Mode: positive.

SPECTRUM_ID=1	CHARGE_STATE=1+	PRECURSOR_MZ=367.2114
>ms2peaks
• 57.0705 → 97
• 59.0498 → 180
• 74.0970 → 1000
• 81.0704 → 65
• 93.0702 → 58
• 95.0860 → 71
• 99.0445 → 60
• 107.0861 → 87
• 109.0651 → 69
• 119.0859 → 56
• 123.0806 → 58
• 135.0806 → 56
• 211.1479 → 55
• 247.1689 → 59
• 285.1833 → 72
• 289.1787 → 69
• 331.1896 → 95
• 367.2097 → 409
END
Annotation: Ion C20H31O6+, likely [M+H]+ of C20H30O6; structure open. Much of the strong signal is not assigned to this ion. Retention 3.6 min.

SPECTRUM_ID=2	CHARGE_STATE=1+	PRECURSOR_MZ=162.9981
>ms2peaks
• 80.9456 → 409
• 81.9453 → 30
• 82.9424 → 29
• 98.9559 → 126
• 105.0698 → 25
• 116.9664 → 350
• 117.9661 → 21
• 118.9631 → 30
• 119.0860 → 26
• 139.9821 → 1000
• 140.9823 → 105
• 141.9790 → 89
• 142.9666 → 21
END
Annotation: Likely inorganic or metal-containing ion. Confidence 0.80. Retention 3.7 min.

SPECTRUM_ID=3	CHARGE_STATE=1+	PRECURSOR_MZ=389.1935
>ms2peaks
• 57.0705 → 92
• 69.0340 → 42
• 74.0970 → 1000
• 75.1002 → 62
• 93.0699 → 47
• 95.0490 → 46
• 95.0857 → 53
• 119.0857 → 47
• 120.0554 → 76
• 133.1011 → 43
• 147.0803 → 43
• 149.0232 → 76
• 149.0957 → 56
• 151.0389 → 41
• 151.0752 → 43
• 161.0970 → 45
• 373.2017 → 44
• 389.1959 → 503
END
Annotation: Ion C20H30NaO6+, likely [M+Na]+ of C20H30O6; structure open. Much of the strong signal is not assigned to this ion. Retention 3.6 min.

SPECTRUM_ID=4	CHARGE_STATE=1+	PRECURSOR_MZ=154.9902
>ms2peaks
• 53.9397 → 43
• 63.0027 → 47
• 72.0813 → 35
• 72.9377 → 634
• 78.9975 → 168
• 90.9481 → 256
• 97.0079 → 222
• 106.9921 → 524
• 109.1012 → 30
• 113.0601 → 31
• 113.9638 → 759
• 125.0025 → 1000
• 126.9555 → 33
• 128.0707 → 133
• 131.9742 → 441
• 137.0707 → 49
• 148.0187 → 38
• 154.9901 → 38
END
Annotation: Probably not a sample metabolite as such: iron adduct ion, FeC4H7N2O+. Confidence 0.90. Retention 3.6 min.

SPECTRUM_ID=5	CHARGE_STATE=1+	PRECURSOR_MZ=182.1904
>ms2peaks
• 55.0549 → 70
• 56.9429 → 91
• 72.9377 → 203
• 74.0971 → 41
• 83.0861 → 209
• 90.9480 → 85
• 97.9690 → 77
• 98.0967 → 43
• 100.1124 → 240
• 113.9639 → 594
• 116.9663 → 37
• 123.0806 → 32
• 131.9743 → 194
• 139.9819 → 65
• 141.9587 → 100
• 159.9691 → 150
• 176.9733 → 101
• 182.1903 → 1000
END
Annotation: Ion formula probably C12H24N+. Retention 3.7 min.

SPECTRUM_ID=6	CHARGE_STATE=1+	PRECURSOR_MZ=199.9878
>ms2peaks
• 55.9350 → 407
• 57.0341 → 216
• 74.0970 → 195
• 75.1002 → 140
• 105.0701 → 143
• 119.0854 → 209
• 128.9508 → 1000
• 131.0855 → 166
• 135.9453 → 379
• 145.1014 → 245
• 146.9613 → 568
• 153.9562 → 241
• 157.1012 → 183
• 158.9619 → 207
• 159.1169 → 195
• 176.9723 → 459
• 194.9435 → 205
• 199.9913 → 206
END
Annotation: Likely inorganic or metal-containing ion. Confidence 0.80. Retention 3.6 min.

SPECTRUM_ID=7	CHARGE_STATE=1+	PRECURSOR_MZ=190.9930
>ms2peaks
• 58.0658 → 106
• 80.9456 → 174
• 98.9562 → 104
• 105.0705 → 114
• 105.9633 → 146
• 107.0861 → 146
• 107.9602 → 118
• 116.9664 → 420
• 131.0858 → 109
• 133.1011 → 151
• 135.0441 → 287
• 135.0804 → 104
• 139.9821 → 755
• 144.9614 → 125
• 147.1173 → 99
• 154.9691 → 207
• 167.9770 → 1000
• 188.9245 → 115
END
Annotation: Likely inorganic or metal-containing ion. Confidence 0.80. Retention 3.6 min.

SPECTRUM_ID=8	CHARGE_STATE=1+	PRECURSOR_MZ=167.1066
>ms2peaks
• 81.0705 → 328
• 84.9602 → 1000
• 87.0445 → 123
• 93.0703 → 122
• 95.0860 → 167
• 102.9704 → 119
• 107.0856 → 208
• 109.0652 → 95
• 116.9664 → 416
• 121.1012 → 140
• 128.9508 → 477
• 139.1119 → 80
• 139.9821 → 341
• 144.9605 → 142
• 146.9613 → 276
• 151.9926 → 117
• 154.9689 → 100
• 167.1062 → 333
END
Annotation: Ion C10H15O2+, likely [M+H]+ of C10H14O2; structure open. Much of the strong signal is not assigned to this ion. Retention 3.6 min.

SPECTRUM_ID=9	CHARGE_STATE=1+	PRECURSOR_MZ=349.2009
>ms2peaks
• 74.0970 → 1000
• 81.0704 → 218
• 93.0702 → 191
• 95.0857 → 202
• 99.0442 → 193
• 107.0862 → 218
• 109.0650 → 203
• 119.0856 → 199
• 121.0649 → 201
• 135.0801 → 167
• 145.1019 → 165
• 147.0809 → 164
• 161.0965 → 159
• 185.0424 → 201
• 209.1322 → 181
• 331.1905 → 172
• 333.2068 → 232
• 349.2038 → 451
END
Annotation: Ion C20H29O5+, likely [M+H]+ of C20H28O5; structure open. Confidence 0.84. Retention 3.6 min.
Peak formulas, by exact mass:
81.0704 C6H9+
93.0702 C7H9+
95.0857 C7H11+
99.0442 C5H7O2+
107.0862 C8H11+
109.0650 C7H9O+
119.0856 C9H11+
121.0649 C8H9O+
135.0801 C9H11O+
145.1019 C11H13+
147.0809 C10H11O+
161.0965 C11H13O+
331.1905 C20H27O4+
349.2038 C20H29O5+ precursor
Candidates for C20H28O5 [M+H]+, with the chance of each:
CC1=CC(OO)CC(C)=CC2OC(=O)C(C)=C2CCC2(C)OC2CC1 6%
CC(C)C12C=C3C(O)CC4C5(C)CCC(OC5=O)C4(C)C3(CC1)OO2 5%
something else 89%

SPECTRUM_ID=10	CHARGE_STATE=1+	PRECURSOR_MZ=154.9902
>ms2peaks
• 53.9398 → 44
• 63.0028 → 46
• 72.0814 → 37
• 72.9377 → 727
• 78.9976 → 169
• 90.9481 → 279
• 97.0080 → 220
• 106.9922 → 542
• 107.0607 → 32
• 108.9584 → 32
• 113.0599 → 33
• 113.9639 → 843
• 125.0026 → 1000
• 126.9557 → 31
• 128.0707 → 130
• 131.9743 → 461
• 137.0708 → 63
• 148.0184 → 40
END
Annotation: Probably not a sample metabolite as such: iron adduct ion, FeC4H7N2O+. Confidence 0.90. Retention 3.7 min.

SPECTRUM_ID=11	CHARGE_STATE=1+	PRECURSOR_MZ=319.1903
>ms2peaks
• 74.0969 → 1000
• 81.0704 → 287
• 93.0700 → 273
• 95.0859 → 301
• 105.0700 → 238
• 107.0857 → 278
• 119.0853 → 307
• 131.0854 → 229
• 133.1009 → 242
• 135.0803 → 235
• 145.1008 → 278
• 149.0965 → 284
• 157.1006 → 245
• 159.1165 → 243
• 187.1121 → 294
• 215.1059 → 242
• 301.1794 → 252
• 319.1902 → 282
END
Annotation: The ion is C19H27O4+. Confidence 1.00. Retention 3.6 min.
Peak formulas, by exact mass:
81.0704 C6H9+
93.0700 C7H9+
95.0859 C7H11+
105.0700 C8H9+
107.0857 C8H11+
119.0853 C9H11+
131.0854 C10H11+
133.1009 C10H13+
135.0803 C9H11O+
145.1008 C11H13+
149.0965 C10H13O+
159.1165 C12H15+
187.1121 C13H15O+
319.1902 C19H27O4+ precursor

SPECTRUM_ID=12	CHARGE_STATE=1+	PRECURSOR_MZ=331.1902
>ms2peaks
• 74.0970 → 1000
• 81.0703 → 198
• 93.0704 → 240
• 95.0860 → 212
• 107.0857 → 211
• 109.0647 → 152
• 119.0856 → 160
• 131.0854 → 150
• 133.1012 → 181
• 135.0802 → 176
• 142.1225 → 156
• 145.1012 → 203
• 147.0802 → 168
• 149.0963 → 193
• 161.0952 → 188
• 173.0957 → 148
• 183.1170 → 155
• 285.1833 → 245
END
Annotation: The ion is C20H27O4+. Confidence 1.00. Retention 3.6 min.
Peak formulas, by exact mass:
81.0703 C6H9+
93.0704 C7H9+
95.0860 C7H11+
107.0857 C8H11+
109.0647 C7H9O+
119.0856 C9H11+
131.0854 C10H11+
133.1012 C10H13+
135.0802 C9H11O+
145.1012 C11H13+
147.0802 C10H11O+
149.0963 C10H13O+
173.0957 C12H13O+
183.1170 C14H15+

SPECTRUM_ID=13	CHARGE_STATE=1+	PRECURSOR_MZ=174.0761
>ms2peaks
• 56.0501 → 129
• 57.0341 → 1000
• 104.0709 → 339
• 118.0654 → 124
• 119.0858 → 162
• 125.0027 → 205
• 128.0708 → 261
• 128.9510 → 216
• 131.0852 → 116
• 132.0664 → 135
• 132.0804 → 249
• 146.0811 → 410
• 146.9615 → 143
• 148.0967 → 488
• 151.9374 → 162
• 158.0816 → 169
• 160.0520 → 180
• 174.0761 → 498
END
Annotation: The ion is C7H12NO4+. Retention 3.7 min.

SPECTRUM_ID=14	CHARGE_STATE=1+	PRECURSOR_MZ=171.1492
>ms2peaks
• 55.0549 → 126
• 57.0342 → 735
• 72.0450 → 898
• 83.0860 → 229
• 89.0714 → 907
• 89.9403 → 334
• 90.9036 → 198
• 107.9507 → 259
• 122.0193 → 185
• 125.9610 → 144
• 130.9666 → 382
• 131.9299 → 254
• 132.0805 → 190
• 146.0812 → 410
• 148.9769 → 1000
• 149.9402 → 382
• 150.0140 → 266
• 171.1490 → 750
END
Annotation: Ion C9H19N2O+, likely [M+H]+ of C9H18N2O; structure open. Much of the strong signal is not assigned to this ion. Retention 3.5 min.

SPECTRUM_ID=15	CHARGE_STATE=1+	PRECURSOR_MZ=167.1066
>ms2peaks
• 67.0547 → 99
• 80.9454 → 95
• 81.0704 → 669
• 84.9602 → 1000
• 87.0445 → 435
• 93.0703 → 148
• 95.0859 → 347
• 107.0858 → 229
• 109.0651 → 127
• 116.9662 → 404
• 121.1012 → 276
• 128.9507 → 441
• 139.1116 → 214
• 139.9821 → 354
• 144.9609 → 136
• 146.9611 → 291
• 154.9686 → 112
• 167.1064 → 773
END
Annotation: Ion C10H15O2+, likely [M+H]+ of C10H14O2; structure open. Retention 3.7 min.

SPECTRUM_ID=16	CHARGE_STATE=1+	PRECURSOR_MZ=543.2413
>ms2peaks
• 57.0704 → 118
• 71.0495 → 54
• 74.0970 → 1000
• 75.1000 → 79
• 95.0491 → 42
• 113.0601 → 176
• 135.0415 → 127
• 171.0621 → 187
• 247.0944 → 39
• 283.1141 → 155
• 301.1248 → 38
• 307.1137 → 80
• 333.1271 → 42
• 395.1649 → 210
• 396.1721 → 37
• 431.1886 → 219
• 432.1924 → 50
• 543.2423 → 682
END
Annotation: Ion formula probably C24H40NaO12+. Another ion of the same compound would help confirm this. Retention 3.6 min.

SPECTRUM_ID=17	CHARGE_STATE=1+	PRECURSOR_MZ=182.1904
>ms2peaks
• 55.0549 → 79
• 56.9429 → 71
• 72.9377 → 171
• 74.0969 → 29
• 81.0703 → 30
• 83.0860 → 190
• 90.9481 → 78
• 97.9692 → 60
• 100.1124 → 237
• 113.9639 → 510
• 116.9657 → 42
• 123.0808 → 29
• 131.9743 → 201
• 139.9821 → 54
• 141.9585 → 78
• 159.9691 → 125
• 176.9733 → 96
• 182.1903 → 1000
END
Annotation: The ion is C12H24N+. Retention 3.6 min.

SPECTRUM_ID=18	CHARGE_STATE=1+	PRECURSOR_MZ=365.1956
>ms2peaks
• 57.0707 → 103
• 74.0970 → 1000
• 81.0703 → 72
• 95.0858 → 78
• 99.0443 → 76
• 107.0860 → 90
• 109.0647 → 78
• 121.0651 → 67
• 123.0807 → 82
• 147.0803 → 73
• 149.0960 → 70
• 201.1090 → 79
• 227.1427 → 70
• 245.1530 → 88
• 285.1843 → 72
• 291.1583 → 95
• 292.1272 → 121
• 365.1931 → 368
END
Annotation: Ion C20H29O6+, likely [M+H]+ of C20H28O6; structure open. Much of the strong signal is not assigned to this ion. Retention 3.7 min.

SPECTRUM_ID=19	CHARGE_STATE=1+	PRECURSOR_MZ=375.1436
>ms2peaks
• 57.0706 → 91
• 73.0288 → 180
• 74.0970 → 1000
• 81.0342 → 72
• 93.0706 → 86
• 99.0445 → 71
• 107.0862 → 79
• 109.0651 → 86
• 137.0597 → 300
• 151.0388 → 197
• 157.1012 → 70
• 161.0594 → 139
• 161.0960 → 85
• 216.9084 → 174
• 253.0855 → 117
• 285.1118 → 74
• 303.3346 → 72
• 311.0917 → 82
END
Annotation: Ion formula probably C20H23O7+. Retention 3.6 min.

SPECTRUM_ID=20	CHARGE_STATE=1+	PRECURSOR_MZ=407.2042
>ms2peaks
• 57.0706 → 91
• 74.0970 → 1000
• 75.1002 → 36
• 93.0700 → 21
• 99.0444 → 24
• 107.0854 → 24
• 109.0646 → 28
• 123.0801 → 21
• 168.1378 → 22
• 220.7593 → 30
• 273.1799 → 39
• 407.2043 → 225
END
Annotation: Ion C20H32NaO7+, likely [M+Na]+ of C20H32O7; structure open. Much of the strong signal is not assigned to this ion. Retention 3.6 min.

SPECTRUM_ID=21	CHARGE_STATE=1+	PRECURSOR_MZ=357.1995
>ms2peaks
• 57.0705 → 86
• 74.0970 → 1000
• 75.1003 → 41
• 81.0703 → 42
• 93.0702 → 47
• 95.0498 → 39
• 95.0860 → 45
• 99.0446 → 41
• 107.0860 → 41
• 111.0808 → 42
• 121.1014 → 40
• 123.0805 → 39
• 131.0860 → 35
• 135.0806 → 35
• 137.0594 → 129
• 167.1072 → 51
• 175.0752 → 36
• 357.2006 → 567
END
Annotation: Low-mass fragments fit 74.0970 C4H12N+. Candidate ion formulas, none certain: C21H29N2OS+ (63% of fragment height). Retention 3.6 min.

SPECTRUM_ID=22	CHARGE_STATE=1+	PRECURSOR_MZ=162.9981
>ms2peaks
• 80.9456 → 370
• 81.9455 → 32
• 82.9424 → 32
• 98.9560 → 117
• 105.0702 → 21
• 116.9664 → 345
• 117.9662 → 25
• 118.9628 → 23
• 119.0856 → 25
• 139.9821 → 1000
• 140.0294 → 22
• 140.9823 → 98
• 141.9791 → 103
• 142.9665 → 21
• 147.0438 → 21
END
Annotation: Likely inorganic or metal-containing ion. Confidence 0.80. Retention 3.6 min.

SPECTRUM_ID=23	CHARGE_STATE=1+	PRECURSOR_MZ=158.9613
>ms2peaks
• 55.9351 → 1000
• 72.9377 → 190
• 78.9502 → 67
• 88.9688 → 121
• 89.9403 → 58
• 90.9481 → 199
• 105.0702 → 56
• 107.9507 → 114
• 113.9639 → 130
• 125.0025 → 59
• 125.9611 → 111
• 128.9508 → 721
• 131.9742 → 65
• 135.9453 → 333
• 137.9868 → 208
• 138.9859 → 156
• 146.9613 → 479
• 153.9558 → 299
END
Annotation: Likely inorganic or metal-containing ion. Confidence 0.80. Retention 3.7 min.

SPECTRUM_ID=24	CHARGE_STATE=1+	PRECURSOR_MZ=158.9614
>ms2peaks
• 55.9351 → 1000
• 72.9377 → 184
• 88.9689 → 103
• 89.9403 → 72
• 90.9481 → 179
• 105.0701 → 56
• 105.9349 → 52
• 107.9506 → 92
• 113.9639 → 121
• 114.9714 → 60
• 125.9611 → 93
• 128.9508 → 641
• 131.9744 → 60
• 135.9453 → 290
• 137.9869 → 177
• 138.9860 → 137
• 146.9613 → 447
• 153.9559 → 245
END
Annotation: Likely inorganic or metal-containing ion. Confidence 0.80. Retention 3.6 min.

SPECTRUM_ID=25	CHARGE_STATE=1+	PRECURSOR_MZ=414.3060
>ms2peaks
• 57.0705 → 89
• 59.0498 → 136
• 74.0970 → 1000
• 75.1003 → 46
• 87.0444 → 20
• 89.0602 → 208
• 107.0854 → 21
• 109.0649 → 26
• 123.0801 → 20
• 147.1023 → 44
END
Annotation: Ion formula probably C19H44NO8+. Confidence 0.85. Retention 3.7 min.
Peak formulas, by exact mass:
57.0705 C4H9+
59.0498 C3H7O+
89.0602 C4H9O2+
147.1023 C7H15O3+

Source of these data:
Source given for the study: environmental samples
MS platform: Q Exactive HF
Study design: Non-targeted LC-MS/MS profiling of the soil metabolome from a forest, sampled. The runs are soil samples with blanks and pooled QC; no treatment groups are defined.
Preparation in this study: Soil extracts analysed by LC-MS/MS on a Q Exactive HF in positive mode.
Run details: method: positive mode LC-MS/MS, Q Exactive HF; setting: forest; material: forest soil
Dataset: Tuebingen Forest Soil Meta-Metabolome
Keywords: Soil, Meta-Metabolome
Accession: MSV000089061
